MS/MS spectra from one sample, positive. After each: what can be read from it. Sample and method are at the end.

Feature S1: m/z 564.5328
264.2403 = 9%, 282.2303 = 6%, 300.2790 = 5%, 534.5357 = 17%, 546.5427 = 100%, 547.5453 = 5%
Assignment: Best ion formula, uncertain: C36H70NO3+. Much of the strong signal is not assigned to this ion. Observed at 2813 s.

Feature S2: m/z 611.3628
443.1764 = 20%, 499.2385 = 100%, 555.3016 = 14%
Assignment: Best ion formula, uncertain: C40H52O3P+. Class: Benzene and substituted derivatives. Estimated probability 0.66. Observed at 2817 s.
Candidates for C40H51O3P [M+H]+, with the chance of each: CC(C)(C)c1ccc(OP(Oc2ccc(-c3ccccc3)cc2)Oc2ccc(C(C)(C)C)cc2C(C)(C)C)c(C(C)(C)C)c1 (in silico) 10% | something else 90%
Peak assignments: m/z 555.3016 C36H44O3P+ loss of C4H8 | m/z 499.2385 C32H36O3P+ loss of C8H16 | m/z 443.1764 C28H28O3P+ loss of C12H24

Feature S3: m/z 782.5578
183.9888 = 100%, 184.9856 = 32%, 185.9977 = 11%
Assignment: Best ion formula, uncertain: C44H79NO8P+. The selected precursor is its M+2 isotope peak. Observed at 2820 s.

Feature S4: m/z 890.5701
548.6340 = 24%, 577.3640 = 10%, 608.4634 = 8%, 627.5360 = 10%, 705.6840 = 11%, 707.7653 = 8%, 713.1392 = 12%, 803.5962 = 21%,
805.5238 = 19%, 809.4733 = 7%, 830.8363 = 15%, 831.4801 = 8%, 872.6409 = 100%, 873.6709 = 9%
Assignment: Best ion formula, uncertain: C46H85NO13P+. This ion alone may not settle the call. Much of the strong signal is not assigned to this ion. Observed at 2834 s.

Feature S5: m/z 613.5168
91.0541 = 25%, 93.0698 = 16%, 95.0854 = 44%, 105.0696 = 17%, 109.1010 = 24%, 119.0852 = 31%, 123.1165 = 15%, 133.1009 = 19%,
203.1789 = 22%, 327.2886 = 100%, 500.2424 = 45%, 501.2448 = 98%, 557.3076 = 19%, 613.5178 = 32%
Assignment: Best ion formula, uncertain: C40H69O4+. Observed at 2841 s.
Peak assignments: m/z 613.5178 precursor | m/z 327.2886 C20H39O3+ | m/z 203.1789 C15H23+ | m/z 133.1009 C10H13+ | m/z 123.1165 C9H15+ | m/z 119.0852 C9H11+ | m/z 109.1010 C8H13+ | m/z 105.0696 C8H9+ | m/z 95.0854 C7H11+ | m/z 93.0698 C7H9+ | m/z 91.0541 C7H7+

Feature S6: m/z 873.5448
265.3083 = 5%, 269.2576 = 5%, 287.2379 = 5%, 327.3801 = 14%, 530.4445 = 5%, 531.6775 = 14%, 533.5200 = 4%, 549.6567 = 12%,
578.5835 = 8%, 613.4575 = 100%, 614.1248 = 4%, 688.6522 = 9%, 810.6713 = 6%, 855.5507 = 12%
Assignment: A weak lead: PI 37:4, C46H81O13P, [M+H]+. A better scan would help confirm this. Estimated probability 0.69. Observed at 2843 s.
Peak assignments: m/z 613.4575 C35H66O6P+ | m/z 287.2379 C20H31O+

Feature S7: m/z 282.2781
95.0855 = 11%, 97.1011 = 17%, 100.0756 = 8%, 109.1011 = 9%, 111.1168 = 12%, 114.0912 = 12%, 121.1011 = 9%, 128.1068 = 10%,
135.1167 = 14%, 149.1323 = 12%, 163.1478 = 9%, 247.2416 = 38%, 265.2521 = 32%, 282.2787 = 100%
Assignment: A weak lead: FA 18:1 amide, C18H35NO, [M+H]+. Estimated probability 0.50. Observed at 2849 s.
Peak assignments: m/z 282.2787 precursor | m/z 265.2521 C18H33O+ loss of NH3 | m/z 247.2416 C18H31+ loss of H2O + NH3 | m/z 149.1323 C11H17+ loss of C7H19NO | m/z 135.1167 C10H15+ loss of C8H21NO | m/z 128.1068 C7H14NO+ loss of C11H22 | m/z 121.1011 C9H13+ loss of C9H23NO | m/z 114.0912 C6H12NO+ loss of C12H24 | m/z 111.1168 C8H15+ loss of C10H21NO | m/z 109.1011 C8H13+ loss of C10H23NO | m/z 100.0756 C5H10NO+ loss of C13H26 | m/z 97.1011 C7H13+ loss of C11H23NO | m/z 95.0855 C7H11+ loss of C11H25NO

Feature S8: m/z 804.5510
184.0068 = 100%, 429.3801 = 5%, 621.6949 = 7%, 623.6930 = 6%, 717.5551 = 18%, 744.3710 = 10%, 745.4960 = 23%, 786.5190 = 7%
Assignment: Best ion formula, uncertain: C46H79NO8P+. Estimated probability 0.56. Observed at 2850 s.
Peak assignments: m/z 717.5551 C44H78O5P+ loss of C2HNO3

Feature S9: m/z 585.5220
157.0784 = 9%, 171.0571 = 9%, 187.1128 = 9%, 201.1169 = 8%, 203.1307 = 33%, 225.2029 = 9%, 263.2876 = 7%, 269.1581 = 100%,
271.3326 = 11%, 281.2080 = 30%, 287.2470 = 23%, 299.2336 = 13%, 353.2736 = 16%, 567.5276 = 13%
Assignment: Best ion formula, uncertain: C39H69O3+. A better scan would help confirm this. Much of the strong signal is not assigned to this ion. Observed at 2852 s.

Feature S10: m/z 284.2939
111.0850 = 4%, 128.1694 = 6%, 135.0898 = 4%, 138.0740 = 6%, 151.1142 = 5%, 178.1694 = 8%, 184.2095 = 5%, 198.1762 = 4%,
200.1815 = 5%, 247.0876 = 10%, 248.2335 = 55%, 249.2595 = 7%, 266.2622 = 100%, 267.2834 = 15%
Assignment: Best ion formula, uncertain: C18H38NO+. Observed at 2857 s.

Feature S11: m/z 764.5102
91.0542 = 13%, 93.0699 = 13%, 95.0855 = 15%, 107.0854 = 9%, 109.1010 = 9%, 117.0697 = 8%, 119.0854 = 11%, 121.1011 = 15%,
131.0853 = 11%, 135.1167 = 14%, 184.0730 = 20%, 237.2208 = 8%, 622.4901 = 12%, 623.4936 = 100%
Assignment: Precursor loses C2H8NO4P to 623.4936. Small ions: 135.1167 C10H15+, 131.0853 C10H11+, 121.1011 C9H13+, 119.0854 C9H11+, 117.0697 C9H9+, 109.1010 C8H13+, 107.0854 C8H11+, 95.0855 C7H11+, 93.0699 C7H9+, 91.0542 C7H7+. Observed at 2858 s.

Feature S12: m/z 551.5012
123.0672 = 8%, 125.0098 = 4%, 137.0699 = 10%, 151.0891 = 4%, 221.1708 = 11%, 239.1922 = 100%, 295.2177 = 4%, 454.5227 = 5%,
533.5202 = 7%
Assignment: Composition C35H67O4+; not identified further. A better scan would help confirm this. Observed at 2861 s.

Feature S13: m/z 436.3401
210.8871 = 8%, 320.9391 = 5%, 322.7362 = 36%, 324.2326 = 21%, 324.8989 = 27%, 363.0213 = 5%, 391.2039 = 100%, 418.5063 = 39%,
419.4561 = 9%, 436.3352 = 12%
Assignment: Best ion formula, uncertain: C26H46NO4+. A better scan would help confirm this. Much of the strong signal is not assigned to this ion. Observed at 2867 s.

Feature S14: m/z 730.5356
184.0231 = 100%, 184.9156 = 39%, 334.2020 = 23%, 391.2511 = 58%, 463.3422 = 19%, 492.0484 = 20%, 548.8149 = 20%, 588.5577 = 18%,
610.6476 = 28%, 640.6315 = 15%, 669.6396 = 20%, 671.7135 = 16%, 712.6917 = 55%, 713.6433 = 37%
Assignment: Best ion formula, uncertain: C40H77NO8P+. Observed at 2872 s.

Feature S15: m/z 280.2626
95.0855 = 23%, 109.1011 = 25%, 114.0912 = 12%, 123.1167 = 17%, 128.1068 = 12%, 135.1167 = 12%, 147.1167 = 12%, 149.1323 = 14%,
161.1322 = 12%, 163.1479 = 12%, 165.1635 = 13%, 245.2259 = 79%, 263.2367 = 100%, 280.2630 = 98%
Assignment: Likely the lipid FA 18:2 amide (C18H33NO, [M+H]+). Estimated probability 0.77. Observed at 2874 s.
Peak assignments: m/z 280.2630 precursor | m/z 263.2367 C18H31O+ loss of NH3 | m/z 245.2259 C18H29+ loss of H2O + NH3 | m/z 165.1635 C12H21+ loss of C6H13NO | m/z 163.1479 C12H19+ loss of C6H15NO | m/z 149.1323 C11H17+ loss of C7H17NO | m/z 147.1167 C11H15+ loss of C7H19NO | m/z 135.1167 C10H15+ loss of C8H19NO | m/z 128.1068 C7H14NO+ loss of C11H20 | m/z 123.1167 C9H15+ loss of C9H19NO | m/z 114.0912 C6H12NO+ loss of C12H22 | m/z 109.1011 C8H13+ loss of C10H21NO | m/z 95.0855 C7H11+ loss of C11H23NO

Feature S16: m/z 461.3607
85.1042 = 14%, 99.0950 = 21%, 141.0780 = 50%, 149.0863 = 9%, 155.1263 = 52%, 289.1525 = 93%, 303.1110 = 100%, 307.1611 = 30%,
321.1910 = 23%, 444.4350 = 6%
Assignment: Composition C29H49O4+; not identified further. A better scan would help confirm this. Much of the strong signal is not assigned to this ion. Observed at 2876 s.

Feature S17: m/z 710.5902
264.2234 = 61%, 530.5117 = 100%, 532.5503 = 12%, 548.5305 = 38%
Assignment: Likely formula C42H81NO8 ([M+H-H2O]+, ion C42H80NO7+). A better scan would help confirm this. Estimated probability 0.92. Observed at 2877 s.
Peak assignments: m/z 548.5305 C40H68+• | m/z 530.5117 C32H68NO4+ loss of C10H12O3

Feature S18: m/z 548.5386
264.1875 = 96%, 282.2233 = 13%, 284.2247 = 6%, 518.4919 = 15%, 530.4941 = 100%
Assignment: Composition C36H70NO2+; not identified further. A better scan would help confirm this. Observed at 2882 s.

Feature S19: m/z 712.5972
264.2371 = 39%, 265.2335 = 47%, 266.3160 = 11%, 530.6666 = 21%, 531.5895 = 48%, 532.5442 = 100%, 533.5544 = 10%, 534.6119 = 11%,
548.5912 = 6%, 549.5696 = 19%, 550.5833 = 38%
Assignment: Best ion formula, uncertain: C42H80NO7+. The selected precursor is its M+2 isotope peak. Observed at 2887 s.

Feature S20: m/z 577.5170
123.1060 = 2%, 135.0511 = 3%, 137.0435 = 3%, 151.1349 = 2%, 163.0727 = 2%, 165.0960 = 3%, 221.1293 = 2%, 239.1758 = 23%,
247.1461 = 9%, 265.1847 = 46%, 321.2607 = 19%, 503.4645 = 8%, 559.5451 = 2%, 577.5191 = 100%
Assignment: Composition C37H69O4+; not identified further. A better scan would help confirm this. Observed at 2890 s.

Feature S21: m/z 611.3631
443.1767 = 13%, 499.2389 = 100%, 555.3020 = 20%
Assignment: Best ion formula, uncertain: C40H52O3P+. Class: Benzene and substituted derivatives. Estimated probability 0.66. Observed at 2893 s.
Candidates for C40H51O3P [M+H]+, with the chance of each: CC(C)(C)c1ccc(OP(Oc2ccc(-c3ccccc3)cc2)Oc2ccc(C(C)(C)C)cc2C(C)(C)C)c(C(C)(C)C)c1 (in silico) 10% | something else 90%
Peak assignments: m/z 555.3020 C36H44O3P+ loss of C4H8 | m/z 499.2389 C32H36O3P+ loss of C8H16 | m/z 443.1767 C28H28O3P+ loss of C12H24

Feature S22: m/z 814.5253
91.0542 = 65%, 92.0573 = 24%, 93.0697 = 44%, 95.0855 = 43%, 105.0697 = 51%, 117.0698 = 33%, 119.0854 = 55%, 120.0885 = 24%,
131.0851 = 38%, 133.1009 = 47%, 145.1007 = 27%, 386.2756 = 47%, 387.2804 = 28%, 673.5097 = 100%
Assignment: Best ion formula, uncertain: C47H75NO8P+. Class: Glycerophospholipids. The selected precursor is its M+2 isotope peak. Estimated probability 0.86. Observed at 2898 s.

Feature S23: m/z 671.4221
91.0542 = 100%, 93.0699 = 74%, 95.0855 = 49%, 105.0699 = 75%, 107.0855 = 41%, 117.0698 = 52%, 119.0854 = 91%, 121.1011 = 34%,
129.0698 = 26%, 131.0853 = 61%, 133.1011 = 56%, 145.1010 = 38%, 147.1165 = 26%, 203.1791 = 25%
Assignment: Small ions: 147.1165 C11H15+, 145.1010 C11H13+, 133.1011 C10H13+, 131.0853 C10H11+, 129.0698 C10H9+, 121.1011 C9H13+, 119.0854 C9H11+, 117.0698 C9H9+, 107.0855 C8H11+, 105.0699 C8H9+, 95.0855 C7H11+, 93.0699 C7H9+, 91.0542 C7H7+. Commonly read as 91.0542 (benzyl or tropylium), though other structures fit. Tentative formulas, best first: C50H55O+, score 0.09. Observed at 2899 s.

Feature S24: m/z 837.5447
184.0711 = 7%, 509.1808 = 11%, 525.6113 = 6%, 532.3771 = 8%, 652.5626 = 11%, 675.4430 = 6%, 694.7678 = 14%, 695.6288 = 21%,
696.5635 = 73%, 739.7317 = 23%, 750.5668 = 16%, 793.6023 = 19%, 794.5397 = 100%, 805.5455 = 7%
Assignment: Best ion formula, uncertain: C46H79NO10P+. The selected precursor is its M+1 isotope peak. Observed at 2901 s.

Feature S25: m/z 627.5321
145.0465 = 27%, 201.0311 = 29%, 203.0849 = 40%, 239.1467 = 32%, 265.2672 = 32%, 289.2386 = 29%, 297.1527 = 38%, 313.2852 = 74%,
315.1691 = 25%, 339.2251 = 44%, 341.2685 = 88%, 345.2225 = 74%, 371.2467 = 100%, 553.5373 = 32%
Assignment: Composition C41H71O4+; not identified further. A better scan would help confirm this. Much of the strong signal is not assigned to this ion. Observed at 2902 s.

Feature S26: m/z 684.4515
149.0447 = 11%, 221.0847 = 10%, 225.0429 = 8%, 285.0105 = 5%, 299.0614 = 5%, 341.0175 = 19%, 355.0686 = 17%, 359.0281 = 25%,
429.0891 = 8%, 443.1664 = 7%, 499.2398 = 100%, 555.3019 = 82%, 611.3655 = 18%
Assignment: Reads as siloxane background ion. Estimated probability 0.95. Observed at 2910 s.

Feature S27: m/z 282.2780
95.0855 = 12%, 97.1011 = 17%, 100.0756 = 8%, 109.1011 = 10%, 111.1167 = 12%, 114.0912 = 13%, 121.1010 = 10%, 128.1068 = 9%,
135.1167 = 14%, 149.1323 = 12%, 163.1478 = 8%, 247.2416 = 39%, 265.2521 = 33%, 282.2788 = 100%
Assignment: A weak lead: FA 18:1 amide, C18H35NO, [M+H]+. Estimated probability 0.51. Observed at 2915 s.
Peak assignments: m/z 282.2788 precursor | m/z 265.2521 C18H33O+ loss of NH3 | m/z 247.2416 C18H31+ loss of H2O + NH3 | m/z 149.1323 C11H17+ loss of C7H19NO | m/z 135.1167 C10H15+ loss of C8H21NO | m/z 128.1068 C7H14NO+ loss of C11H22 | m/z 121.1010 C9H13+ loss of C9H23NO | m/z 114.0912 C6H12NO+ loss of C12H24 | m/z 111.1167 C8H15+ loss of C10H21NO | m/z 109.1011 C8H13+ loss of C10H23NO | m/z 100.0756 C5H10NO+ loss of C13H26 | m/z 97.1011 C7H13+ loss of C11H23NO | m/z 95.0855 C7H11+ loss of C11H25NO

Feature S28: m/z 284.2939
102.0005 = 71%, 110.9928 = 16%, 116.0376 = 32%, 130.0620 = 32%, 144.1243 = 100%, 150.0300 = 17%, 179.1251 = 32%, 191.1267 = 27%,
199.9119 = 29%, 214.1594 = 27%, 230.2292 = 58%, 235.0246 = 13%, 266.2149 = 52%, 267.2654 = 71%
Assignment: Composition C18H38NO+; not identified further. Observed at 2921 s.

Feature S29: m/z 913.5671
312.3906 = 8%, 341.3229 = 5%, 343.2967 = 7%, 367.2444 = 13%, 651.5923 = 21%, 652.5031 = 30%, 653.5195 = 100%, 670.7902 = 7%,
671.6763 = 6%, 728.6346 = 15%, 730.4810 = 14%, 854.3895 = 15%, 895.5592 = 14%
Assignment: A weak lead: PI 40:6, C49H83O13P, [M+H]+. The selected precursor is its M+2 isotope peak. Estimated probability 0.58. Observed at 2922 s.

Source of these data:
Organism or sample type: Mus musculus
Acquired on: LTQ Orbitrap Velos
Material: brain cortex
Time: 6 days
Extract: MPLEx chloroform/methanol, lipid phase
Strain: C57BL/6J
Method: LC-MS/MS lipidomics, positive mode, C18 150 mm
Treatment: wild-type West Nile virus
Title: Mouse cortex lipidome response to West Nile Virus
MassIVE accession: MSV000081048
